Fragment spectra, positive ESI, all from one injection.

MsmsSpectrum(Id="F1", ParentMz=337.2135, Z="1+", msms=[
    (55.0548,6,"C4H7+"),
    (81.0702,5,"C6H9+"),
    (83.0859,5,"C6H11+"),
    (91.8865,5),
    (91.8893,5),
    (95.0858,7,"C7H11+"),
    (122.0969,59,"C8H12N+"),
    (124.0760,8,"C7H10NO+"),
    (126.0918,8,"C7H12NO+"),
    (134.0970,13,"C9H12N+"),
    (138.0920,8,"C8H12NO+ loss of C10H17NO3"),
    (152.1075,28,"C9H14NO+ loss of C9H15NO3"),
    (156.1023,8,"C8H14NO2+ loss of C10H15NO2"),
    (164.1076,8,"C10H14NO+ loss of C8H15NO3"),
    (176.1076,5,"C11H14NO+ loss of C7H15NO3"),
    (180.1024,20,"C10H14NO2+ loss of C8H15NO2"),
    (182.1183,100,"C10H16NO2+ loss of C8H13NO2"),
    (183.1218,9),
    (194.1184,89,"C11H16NO2+ loss of C7H13NO2"),
    (195.1223,10),
    (210.1131,23,"C11H16NO3+ loss of C7H13NO"),
    (211.1167,33),
    (212.1187,6),
    (212.1288,46,"C11H18NO3+ loss of C7H11NO"),
    (213.1313,5),
    (259.1810,8,"C16H23N2O+ loss of C2H6O3"),
    (319.2028,22,"C18H27N2O3+ loss of H2O"),
    (337.2138,8,"C18H29N2O4+ precursor")
])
Ion formula probably C18H29N2O4+. This scan alone may not settle the call. (p = 0.74). Eluted at 3.4 min.

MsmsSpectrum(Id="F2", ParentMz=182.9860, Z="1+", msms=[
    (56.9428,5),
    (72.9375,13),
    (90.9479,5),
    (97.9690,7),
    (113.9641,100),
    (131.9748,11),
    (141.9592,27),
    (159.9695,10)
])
Likely inorganic or metal-containing ion. (p = 0.80). Eluted at 3.4 min.

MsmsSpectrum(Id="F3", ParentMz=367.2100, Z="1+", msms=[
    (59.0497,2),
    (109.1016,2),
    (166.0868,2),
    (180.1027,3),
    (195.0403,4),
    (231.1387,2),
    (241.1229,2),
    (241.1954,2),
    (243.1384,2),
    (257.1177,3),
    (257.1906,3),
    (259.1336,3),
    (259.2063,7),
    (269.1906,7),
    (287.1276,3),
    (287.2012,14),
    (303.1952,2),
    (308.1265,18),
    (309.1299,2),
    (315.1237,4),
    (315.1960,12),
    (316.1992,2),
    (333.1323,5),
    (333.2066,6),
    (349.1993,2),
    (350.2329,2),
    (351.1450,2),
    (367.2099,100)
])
Ion formula probably C18H32NaO6+. This scan alone may not settle the call. Eluted at 3.4 min.

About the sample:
Organism or sample type: Homo sapiens
Instrument: Q Exactive
Preparation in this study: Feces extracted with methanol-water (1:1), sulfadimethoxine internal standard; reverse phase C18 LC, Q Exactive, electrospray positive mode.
Sample: material: feces; treatment: vegan diet; material form: aqueous; extract: methanol-water (1:1); method: Q Exactive, C18 reverse phase, positive mode
Study: NIST Human Fecal Material Standards Positive Polarity
